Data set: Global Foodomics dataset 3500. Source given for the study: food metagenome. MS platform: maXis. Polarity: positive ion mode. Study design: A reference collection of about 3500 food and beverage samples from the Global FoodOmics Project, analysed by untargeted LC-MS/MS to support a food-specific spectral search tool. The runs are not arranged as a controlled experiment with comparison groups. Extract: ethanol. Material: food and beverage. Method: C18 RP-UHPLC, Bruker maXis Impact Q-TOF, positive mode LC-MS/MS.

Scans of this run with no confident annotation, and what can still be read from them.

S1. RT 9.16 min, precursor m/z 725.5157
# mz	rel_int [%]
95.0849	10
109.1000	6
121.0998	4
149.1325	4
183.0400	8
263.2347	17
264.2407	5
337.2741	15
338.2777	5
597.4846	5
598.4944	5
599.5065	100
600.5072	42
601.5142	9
Ion formula C41H74O8P+; adduct and structure open.

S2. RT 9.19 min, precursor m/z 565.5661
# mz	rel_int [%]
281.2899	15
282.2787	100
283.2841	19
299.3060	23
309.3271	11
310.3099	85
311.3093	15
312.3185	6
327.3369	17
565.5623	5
Tentatively N-[2-(hexadecanoylamino)ethyl]octadecanamide, CCCCCCCCCCCCCCCCCC(=O)NCCNC(=O)CCCCCCCCCCCCCCC or a related isomer (C36H72N2O2, [M+H]+). Likely class: Fatty Acyls.
Ranked candidates for C36H72N2O2 [M+H]+: N-[2-(hexadecanoylamino)ethyl]octadecanamide, CCCCCCCCCCCCCCCCCC(=O)NCCNC(=O)CCCCCCCCCCCCCCC: 0.43; something else: 0.57
Peaks: m/z 282.2787 C18H36NO+; m/z 299.3060 C18H39N2O+; m/z 309.3271 C20H41N2+; m/z 310.3099 C20H40NO+; m/z 327.3369 C20H43N2O+; m/z 565.5623 precursor

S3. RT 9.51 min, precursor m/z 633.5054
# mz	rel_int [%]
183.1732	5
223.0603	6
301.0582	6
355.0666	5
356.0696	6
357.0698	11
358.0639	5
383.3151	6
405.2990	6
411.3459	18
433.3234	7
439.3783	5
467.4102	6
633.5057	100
Ion formula probably C37H70NaO6+.

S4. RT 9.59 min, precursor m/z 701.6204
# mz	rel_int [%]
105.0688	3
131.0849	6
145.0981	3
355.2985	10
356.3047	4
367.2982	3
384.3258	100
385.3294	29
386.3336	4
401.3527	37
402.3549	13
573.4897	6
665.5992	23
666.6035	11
Ion formula probably C44H81N2O4+. Likely class: Fatty Acyls.
Ranked candidates for C44H80N2O4 [M+H]+: CCCCCCC(O)CCCCCCCCCCC(=O)NCc1cccc(CNC(=O)CCCCCCCCCCC(O)CCCCCC)c1: 0.28; CCCCCCC(O)CCCCCCCCCCC(=O)NCc1ccc(CNC(=O)CCCCCCCCCCC(O)CCCCCC)cc1: 0.17; CCCCCCCC(O)CCCCCCCCCC(=O)NCc1cccc(CNC(=O)CCCCCCCCCC(O)CCCCCCC)c1: 0.03; something else: 0.52
Peaks: m/z 131.0849 C10H11+; m/z 355.2985 C25H39O+; m/z 384.3258 C26H42NO+; m/z 401.3527 C26H45N2O+; m/z 665.5992 C44H77N2O2+ (loss of 2 H2O)

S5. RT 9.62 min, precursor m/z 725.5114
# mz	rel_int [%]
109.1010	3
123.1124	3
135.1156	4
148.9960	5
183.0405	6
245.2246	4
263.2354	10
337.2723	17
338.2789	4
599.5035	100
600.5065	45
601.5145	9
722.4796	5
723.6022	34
C41H74O8P+; most likely C41H73O8P as [M+H]+. No structure assigned.
Ranked candidates for C41H73O8P [M+H]+: CCCCCC=CCC=CCCCCCCCC(=O)OCC(COP(=O)(O)OCC)OC(=O)CCCCCCCC=CCC=CCCCCC: 0.30; CCC=CCC=CCC=CCCCCCCCCCC(=O)OC(COC(=O)CCCCCCCC=CCCCCCC)COP(=O)(O)OCC: 0.09; something else: 0.61
Peaks: m/z 183.0405 C5H12O5P+; m/z 245.2246 C18H29+; m/z 263.2354 C18H31O+; m/z 337.2723 C21H37O3+; m/z 599.5035 C39H67O4+ (loss of C2H7O4P); m/z 601.5145 C39H69O4+ (loss of C2H5O4P)

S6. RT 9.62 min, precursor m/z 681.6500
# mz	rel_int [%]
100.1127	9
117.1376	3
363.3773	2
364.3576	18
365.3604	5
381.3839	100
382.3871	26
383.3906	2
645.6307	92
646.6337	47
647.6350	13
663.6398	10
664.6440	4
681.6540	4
Tentatively CCCCCCC(O)CCCCCCCCCCC(=O)NCCCCCCNC(=O)CCCCCCCCCCC(O)CCCCCC or a related isomer (C42H84N2O4, [M+H]+). Likely class: Fatty Acyls.
Ranked candidates for C42H84N2O4 [M+H]+: CCCCCCC(O)CCCCCCCCCCC(=O)NCCCCCCNC(=O)CCCCCCCCCCC(O)CCCCCC: 0.51; CCCCCCCCC(O)CCCCCCCCC(=O)NCCCCCCNC(=O)CCCCCCCCC(O)CCCCCCCC: 0.04; something else: 0.45
Peaks: m/z 100.1127 C6H14N+; m/z 364.3576 C24H46NO+; m/z 381.3839 C24H49N2O+; m/z 645.6307 C42H81N2O2+ (loss of 2 H2O); m/z 663.6398 C42H83N2O3+ (loss of H2O)

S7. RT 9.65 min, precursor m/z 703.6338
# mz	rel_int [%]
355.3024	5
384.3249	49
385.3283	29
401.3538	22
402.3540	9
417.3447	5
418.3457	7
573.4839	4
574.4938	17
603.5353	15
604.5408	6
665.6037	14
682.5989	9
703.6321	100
Tentatively CCCCCCCCC=CCCCCCCCC(=O)OCC(CN1CCN(C)CC1)OC(=O)CCCCCCCC=CCCCCCCCC or a related isomer (C44H82N2O4, [M+H]+). A better scan would help confirm this.
Ranked candidates for C44H82N2O4 [M+H]+: CCCCCCCCC=CCCCCCCCC(=O)OCC(CN1CCN(C)CC1)OC(=O)CCCCCCCC=CCCCCCCCC: 0.60; something else: 0.40
Peaks: m/z 384.3249 C26H42NO+; m/z 385.3283 C23H45O4+; m/z 401.3538 C26H45N2O+; m/z 402.3540 C23H48NO4+; m/z 417.3447 C26H45N2O2+; m/z 573.4839 C37H65O4+ (loss of C7H18N2); m/z 703.6321 precursor

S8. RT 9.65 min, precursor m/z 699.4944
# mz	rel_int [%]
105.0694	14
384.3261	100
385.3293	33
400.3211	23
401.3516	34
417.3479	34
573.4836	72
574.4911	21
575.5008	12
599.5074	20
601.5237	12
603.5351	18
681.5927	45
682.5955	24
Ion formula probably C39H72O8P+. Likely class: Glycerophospholipids.
Peaks: m/z 105.0694 C8H9+; m/z 417.3479 C24H50O3P+; m/z 573.4836 C37H65O4+ (loss of C2H7O4P); m/z 575.5008 C37H67O4+ (loss of C2H5O4P); m/z 599.5074 C36H72O4P+ (loss of C3O4); m/z 603.5351 C39H71O4+ (loss of HO4P)

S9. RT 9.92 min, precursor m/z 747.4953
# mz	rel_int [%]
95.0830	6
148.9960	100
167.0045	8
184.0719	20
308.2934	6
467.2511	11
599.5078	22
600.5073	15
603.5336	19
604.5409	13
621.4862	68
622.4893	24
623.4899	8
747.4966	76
C41H73NaO8P+; most likely C41H73O8P as [M+Na]+. No structure assigned. Likely class: Glycerophospholipids.
Ranked candidates for C41H73O8P [M+Na]+: CCCCCC=CCC=CCCCCCCCC(=O)OCC(COP(=O)(O)OCC)OC(=O)CCCCCCCC=CCC=CCCCCC: 0.30; CCCC=CCC=CCCCCCCCC(=O)OCC(COP(=O)(O)OCC)OC(=O)CCCCCCCCCC=CCC=CCCCCC: 0.12; CCC=CCC=CCC=CCC=CCCC(=O)OC(COC(=O)CCCCCCCCCCCCCCCCCCC)COP(=O)(O)OCC: 0.05; CCCCC=CCC=CCCCCCCCC(=O)OCC(COP(=O)(O)OCC)OC(=O)CCCCCCCC=CCC=CCCCCCC: 0.04; something else: 0.49
Peaks: m/z 148.9960 C2H7NaO4P+; m/z 747.4966 precursor

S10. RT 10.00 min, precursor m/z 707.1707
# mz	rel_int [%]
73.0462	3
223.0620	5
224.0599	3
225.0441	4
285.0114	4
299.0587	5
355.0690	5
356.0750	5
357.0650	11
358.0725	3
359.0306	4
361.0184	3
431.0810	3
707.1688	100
Reads as siloxane background ion. A better scan would help confirm this.

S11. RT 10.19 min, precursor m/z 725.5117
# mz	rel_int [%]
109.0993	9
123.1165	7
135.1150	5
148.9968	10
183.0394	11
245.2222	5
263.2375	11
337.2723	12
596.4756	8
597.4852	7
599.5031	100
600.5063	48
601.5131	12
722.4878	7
C41H74O8P+; most likely C41H73O8P as [M+H]+. No structure assigned.
Ranked candidates for C41H73O8P [M+H]+: CCCCCC=CCC=CCCCCCCCC(=O)OCC(COP(=O)(O)OCC)OC(=O)CCCCCCCC=CCC=CCCCCC: 0.30; CCC=CCC=CCC=CCCCCCCCCCC(=O)OC(COC(=O)CCCCCCCC=CCCCCCC)COP(=O)(O)OCC: 0.09; something else: 0.61
Peaks: m/z 109.0993 C8H13+; m/z 123.1165 C9H15+; m/z 135.1150 C10H15+; m/z 183.0394 C5H12O5P+; m/z 245.2222 C18H29+; m/z 263.2375 C18H31O+; m/z 337.2723 C21H37O3+; m/z 599.5031 C39H67O4+ (loss of C2H7O4P); m/z 601.5131 C39H69O4+ (loss of C2H5O4P)

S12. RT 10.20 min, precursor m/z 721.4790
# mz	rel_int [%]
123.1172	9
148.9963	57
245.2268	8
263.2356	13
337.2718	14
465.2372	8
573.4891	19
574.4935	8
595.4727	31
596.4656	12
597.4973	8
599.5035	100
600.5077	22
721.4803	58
Ion formula probably C39H71NaO8P+.

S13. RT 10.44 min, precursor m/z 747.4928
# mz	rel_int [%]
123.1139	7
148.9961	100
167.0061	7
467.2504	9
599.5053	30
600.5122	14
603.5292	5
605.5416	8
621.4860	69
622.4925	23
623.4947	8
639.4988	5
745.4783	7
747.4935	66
Tentatively CCCCCC=CCC=CCCCCCCCC(=O)OCC(COP(=O)(O)OCC)OC(=O)CCCCCCCC=CCC=CCCCCC or a related isomer (C41H73O8P, [M+Na]+). Likely class: Glycerophospholipids.
Ranked candidates for C41H73O8P [M+Na]+: CCCCCC=CCC=CCCCCCCCC(=O)OCC(COP(=O)(O)OCC)OC(=O)CCCCCCCC=CCC=CCCCCC: 0.52; CCCC=CCC=CCCCCCCCC(=O)OCC(COP(=O)(O)OCC)OC(=O)CCCCCCCCCC=CCC=CCCCCC: 0.07; CCCCC=CCC=CCCCCCCCC(=O)OCC(COP(=O)(O)OCC)OC(=O)CCCCCCCC=CCC=CCCCCCC: 0.03; something else: 0.38
Peaks: m/z 148.9961 C2H7NaO4P+; m/z 167.0061 C2H9NaO5P+; m/z 605.5416 C39H73O4+ (loss of C2NaO4P); m/z 747.4935 precursor

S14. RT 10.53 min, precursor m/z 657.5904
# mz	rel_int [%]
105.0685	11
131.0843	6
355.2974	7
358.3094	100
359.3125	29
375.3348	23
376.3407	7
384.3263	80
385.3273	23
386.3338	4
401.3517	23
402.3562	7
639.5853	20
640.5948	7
Ion formula probably C42H77N2O3+.
Peaks: m/z 105.0685 C8H9+; m/z 131.0843 C10H11+; m/z 355.2974 C25H39O+; m/z 358.3094 C24H40NO+; m/z 375.3348 C24H43N2O+; m/z 384.3263 C26H42NO+; m/z 401.3517 C26H45N2O+

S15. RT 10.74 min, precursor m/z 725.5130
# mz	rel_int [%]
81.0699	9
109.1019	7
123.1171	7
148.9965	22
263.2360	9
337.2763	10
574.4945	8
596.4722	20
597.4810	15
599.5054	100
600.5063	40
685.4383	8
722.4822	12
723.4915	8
C41H74O8P+; most likely C41H73O8P as [M+H]+. No structure assigned. Likely class: Glycerophospholipids.
Ranked candidates for C41H73O8P [M+H]+: CCCCCC=CCC=CCCCCCCCC(=O)OCC(COP(=O)(O)OCC)OC(=O)CCCCCCCC=CCC=CCCCCC: 0.30; CCC=CCC=CCC=CCCCCCCCCCC(=O)OC(COC(=O)CCCCCCCC=CCCCCCC)COP(=O)(O)OCC: 0.07; CCCCC=CCC=CCCCCCCCC(=O)OCC(COP(=O)(O)OCC)OC(=O)CCCCCCCC=CCC=CCCCCCC: 0.03; something else: 0.60
Peaks: m/z 81.0699 C6H9+; m/z 109.1019 C8H13+; m/z 123.1171 C9H15+; m/z 263.2360 C18H31O+

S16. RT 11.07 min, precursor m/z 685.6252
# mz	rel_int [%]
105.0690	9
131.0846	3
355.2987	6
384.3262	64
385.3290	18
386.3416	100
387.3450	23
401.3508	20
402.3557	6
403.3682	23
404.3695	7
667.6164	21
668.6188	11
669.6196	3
Ion formula probably C44H81N2O3+.
Ranked candidates for C44H80N2O3 [M+H]+: CCCCCCCCCCCCCCCCCC(=O)NCc1cccc(CNC(=O)CCCCCCCCCCC(O)CCCCCC)c1: 0.26; something else: 0.74
Peaks: m/z 105.0690 C8H9+; m/z 355.2987 C25H39O+; m/z 384.3262 C26H42NO+; m/z 386.3416 C26H44NO+; m/z 401.3508 C26H45N2O+; m/z 403.3682 C26H47N2O+

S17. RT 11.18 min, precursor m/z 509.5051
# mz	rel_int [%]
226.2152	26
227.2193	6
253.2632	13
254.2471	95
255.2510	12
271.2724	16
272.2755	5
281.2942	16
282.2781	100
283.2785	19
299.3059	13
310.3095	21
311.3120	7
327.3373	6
Tentatively N-[2-(tetradecanoylamino)ethyl]hexadecanamide, CCCCCCCCCCCCCCCC(=O)NCCNC(=O)CCCCCCCCCCCCC or a related isomer (C32H64N2O2, [M+H]+). Likely class: Fatty Acyls.
Ranked candidates for C32H64N2O2 [M+H]+: N-[2-(tetradecanoylamino)ethyl]hexadecanamide, CCCCCCCCCCCCCCCC(=O)NCCNC(=O)CCCCCCCCCCCCC: 0.50; something else: 0.50
Peaks: m/z 226.2152 C14H28NO+; m/z 253.2632 C16H33N2+; m/z 254.2471 C16H32NO+; m/z 271.2724 C16H35N2O+; m/z 281.2942 C18H37N2+; m/z 282.2781 C18H36NO+; m/z 299.3059 C18H39N2O+; m/z 310.3095 C20H40NO+ (loss of C12H25NO); m/z 327.3373 C20H43N2O+ (loss of C12H22O)

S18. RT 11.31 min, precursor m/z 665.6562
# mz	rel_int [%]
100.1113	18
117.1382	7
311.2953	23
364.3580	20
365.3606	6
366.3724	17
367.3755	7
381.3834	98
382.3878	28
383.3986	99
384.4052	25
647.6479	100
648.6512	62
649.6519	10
C42H85N2O3+; most likely C42H84N2O3 as [M+H]+. No structure assigned. Likely class: Fatty Acyls.
Ranked candidates for C42H84N2O3 [M+H]+: CCCCCCCCCCCCCCCCCC(=O)NCCCCCCNC(=O)CCCCCCCCCCC(O)CCCCCC (in silico): 0.19; something else: 0.81
Peaks: m/z 100.1113 C6H14N+; m/z 117.1382 C6H17N2+; m/z 311.2953 C20H39O2+; m/z 364.3580 C24H46NO+; m/z 366.3724 C24H48NO+; m/z 381.3834 C24H49N2O+; m/z 383.3986 C24H51N2O+

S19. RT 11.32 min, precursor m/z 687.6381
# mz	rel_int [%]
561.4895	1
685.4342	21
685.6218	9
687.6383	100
Ion formula C42H84N2NaO3+; adduct and structure open. Another ion of the same compound would help confirm this.

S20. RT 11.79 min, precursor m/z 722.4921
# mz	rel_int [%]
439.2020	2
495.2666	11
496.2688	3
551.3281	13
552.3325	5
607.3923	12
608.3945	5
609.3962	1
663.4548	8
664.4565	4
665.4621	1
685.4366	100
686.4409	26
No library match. Tentative formulas, best first: C37H73NO10P+ (75% of fragment height).

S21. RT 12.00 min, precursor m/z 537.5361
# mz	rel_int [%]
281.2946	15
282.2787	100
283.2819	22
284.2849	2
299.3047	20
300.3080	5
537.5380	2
Tentatively N-[2-(hexadecanoylamino)ethyl]hexadecanamide, CCCCCCCCCCCCCCCC(=O)NCCNC(=O)CCCCCCCCCCCCCCC or a related isomer (C34H68N2O2, [M+H]+). Likely class: Fatty Acyls.
Ranked candidates for C34H68N2O2 [M+H]+: N-[2-(hexadecanoylamino)ethyl]hexadecanamide, CCCCCCCCCCCCCCCC(=O)NCCNC(=O)CCCCCCCCCCCCCCC: 0.68; something else: 0.32
Peaks: m/z 281.2946 C18H37N2+; m/z 282.2787 C18H36NO+; m/z 299.3047 C18H39N2O+

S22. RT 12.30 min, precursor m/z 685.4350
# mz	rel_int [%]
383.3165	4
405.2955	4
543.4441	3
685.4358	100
Reads as siloxane background ion. A better scan would help confirm this.

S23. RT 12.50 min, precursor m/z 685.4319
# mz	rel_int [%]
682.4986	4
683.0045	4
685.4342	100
Reads as siloxane background ion. A better scan would help confirm this.

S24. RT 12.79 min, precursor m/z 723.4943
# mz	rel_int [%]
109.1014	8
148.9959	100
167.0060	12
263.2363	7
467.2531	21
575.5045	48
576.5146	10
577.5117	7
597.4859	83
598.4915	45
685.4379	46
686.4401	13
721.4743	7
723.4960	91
Tentatively CCCCCC=CCC=CCCCCCCCC(=O)OCC(COP(=O)(O)OCC)OC(=O)CCCCCCCCCCCCCCC or a related isomer (C39H73O8P, [M+Na]+). Likely class: Glycerophospholipids.
Ranked candidates for C39H73O8P [M+Na]+: 1-palmitoyl-2-linoleoyl-glycero-3-phosphoethanol, CCCCCC=CCC=CCCCCCCCC(=O)OC(COC(=O)CCCCCCCCCCCCCCC)COP(=O)(O)OCC: 0.30; CCCCCC=CCC=CCCCCCCCC(=O)OCC(COP(=O)(O)OCC)OC(=O)CCCCCCCCCCCCCCC: 0.20; CCCCCC=CCC=CCCCCCCCC(=O)OC(COC(=O)C(C)CCCCCCCCCCCCC)COP(=O)(O)OCC: 0.04; something else: 0.46
Peaks: m/z 109.1014 C8H13+; m/z 148.9959 C2H7NaO4P+; m/z 167.0060 C2H9NaO5P+; m/z 263.2363 C18H31O+; m/z 575.5045 C37H67O4+ (loss of C2H6NaO4P); m/z 723.4960 precursor

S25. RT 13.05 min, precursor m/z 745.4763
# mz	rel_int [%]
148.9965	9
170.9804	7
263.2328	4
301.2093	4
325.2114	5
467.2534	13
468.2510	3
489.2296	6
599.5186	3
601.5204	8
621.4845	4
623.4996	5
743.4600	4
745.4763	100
C41H71NaO8P+; most likely C41H71O8P as [M+Na]+. No structure assigned. Likely class: Glycerophospholipids. A better scan would help confirm this.
Ranked candidates for C41H71O8P [M+Na]+: CCC=CCC=CCC=CCCCCCCCC(=O)OC(COC(=O)CCCCCCCC=CCC=CCCCCC)COP(=O)(O)OCC: 0.30; something else: 0.70
Peaks: m/z 148.9965 C2H7NaO4P+; m/z 170.9804 C4H5NaO4P+; m/z 301.2093 C18H30NaO2+; m/z 489.2296 C25H39NaO6P+; m/z 601.5204 C39H69O4+ (loss of C2H2NaO4P); m/z 621.4845 C39H66NaO4+ (loss of C2H5O4P); m/z 623.4996 C39H68NaO4+ (loss of C2H3O4P); m/z 745.4763 precursor

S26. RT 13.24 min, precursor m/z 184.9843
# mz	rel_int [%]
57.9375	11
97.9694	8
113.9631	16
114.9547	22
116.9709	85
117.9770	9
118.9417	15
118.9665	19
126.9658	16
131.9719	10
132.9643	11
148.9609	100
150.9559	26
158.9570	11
Reads as inorganic or metal-containing ion.

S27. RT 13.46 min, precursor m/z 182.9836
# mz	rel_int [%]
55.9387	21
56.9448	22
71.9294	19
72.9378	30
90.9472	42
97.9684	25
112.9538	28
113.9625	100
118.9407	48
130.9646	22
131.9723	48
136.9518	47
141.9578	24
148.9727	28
Reads as inorganic or metal-containing ion.
